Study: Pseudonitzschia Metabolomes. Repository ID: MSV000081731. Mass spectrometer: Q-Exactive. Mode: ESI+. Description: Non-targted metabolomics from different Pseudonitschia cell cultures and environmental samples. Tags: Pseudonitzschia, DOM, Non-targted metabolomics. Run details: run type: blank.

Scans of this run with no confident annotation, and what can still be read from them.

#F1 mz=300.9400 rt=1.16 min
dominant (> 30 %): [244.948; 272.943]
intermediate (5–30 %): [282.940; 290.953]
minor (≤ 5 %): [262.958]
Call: Likely inorganic or metal-containing ion. Estimated probability 0.80.

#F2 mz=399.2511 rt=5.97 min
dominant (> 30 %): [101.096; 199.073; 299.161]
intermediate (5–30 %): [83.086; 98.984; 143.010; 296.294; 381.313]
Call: Likely Tri(butoxyethyl)phosphate, CCCCOCCOP(=O)(OCCOCCCC)OCCOCCCC (C18H39O7P, [M+H]+). Likely class: Organic phosphoric acids and derivatives. Estimated probability 0.89.
Peak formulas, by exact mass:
  83.086 C6H11+
  98.984 H4O4P+
  101.096 C6H13O+ from *CCOCCCC
  143.010 C2H8O5P+
  199.073 C6H16O5P+
Candidates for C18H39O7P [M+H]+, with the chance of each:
  Tri(butoxyethyl)phosphate, CCCCOCCOP(=O)(OCCOCCCC)OCCOCCCC: 0.89
  not listed: 0.11

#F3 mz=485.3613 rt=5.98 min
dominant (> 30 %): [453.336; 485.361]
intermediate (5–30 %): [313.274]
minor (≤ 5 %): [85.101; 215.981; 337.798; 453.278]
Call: Formula candidates: C31H49O4+ 0.16. Mass differences fit CH4O to 453.336.

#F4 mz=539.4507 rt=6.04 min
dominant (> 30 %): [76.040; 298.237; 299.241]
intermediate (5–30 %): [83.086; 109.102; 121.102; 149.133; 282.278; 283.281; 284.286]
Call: Unknown.

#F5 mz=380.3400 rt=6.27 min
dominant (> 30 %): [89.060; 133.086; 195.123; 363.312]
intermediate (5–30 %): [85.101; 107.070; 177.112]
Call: Not annotated.

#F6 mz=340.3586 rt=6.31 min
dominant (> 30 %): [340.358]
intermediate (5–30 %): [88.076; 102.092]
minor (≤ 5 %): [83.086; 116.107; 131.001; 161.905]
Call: [M+H]+ of C22H45NO; a weak lead is Docosanamide, CCCCCCCCCCCCCCCCCCCCCC(N)=O or something close to it. Likely class: Fatty Acyls. Estimated probability 0.68.
Peak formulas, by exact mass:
  83.086 C6H11+
  88.076 C4H10NO+
  102.092 C5H12NO+
  116.107 C6H14NO+
  340.358 precursor
Candidates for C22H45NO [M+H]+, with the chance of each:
  Docosanamide, CCCCCCCCCCCCCCCCCCCCCC(N)=O: 0.68
  amylamine-C17:0, CCCCCCCCCCCCCCCCC(=O)NCCCCC: 0.03
  not listed: 0.29

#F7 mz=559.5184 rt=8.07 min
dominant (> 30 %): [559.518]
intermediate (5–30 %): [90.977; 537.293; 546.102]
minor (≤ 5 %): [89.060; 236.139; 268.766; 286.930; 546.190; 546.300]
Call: Ion formula C34H68N2NaO2+; adduct and structure open. Another ion of the same compound would help confirm this.

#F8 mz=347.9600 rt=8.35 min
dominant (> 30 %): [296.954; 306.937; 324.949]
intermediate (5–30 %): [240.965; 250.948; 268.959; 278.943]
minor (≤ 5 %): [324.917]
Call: Likely inorganic or metal-containing ion. Estimated probability 0.80.
